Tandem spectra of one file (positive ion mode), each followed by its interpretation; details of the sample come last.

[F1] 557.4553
strong (>30%): 369.3518 [C27H45+]
medium (5-30%): 161.1336 [C12H17+] 179.1771 540.1562
weak (<5%): 149.1296 259.2470
Annotation: Ion formula probably C36H61O4+. A better scan would help confirm this. Elutes at 6.7 min.

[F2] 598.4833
strong (>30%): 369.3519 [C27H45+] 538.4276 [C35H56NO3+ (C3H8O lost)] 598.4830 [C38H64NO4+ precursor]
weak (<5%): 147.1188 161.1322 [C12H17+] 170.0828 230.1386 [C11H20NO4+] 383.3400 563.4564 581.4656
Annotation: Likely formula C38H63NO4 ([M+H]+, ion C38H64NO4+). Likely class: Steroids and steroid derivatives. Elutes at 6.5 min.

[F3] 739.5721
strong (>30%): 739.5720 [C40H81N2NaO6P+ precursor]
medium (5-30%): 556.5037 680.4971 [C37H72NNaO6P+ (C3H9N lost)]
weak (<5%): 367.3359 368.3381
Annotation: Likely formula C40H81N2O6P ([M+Na]+, ion C40H81N2NaO6P+). Likely class: Sphingolipids. Elutes at 6.2 min.

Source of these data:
Source: Rattus norvegicus
Method: reversed phase LC-QTOF
Material: plasma
Feeding state: Fast
Treatment: caloric restriction 40%
Time: 52 weeks of diet
Genotype: low capacity runner
Data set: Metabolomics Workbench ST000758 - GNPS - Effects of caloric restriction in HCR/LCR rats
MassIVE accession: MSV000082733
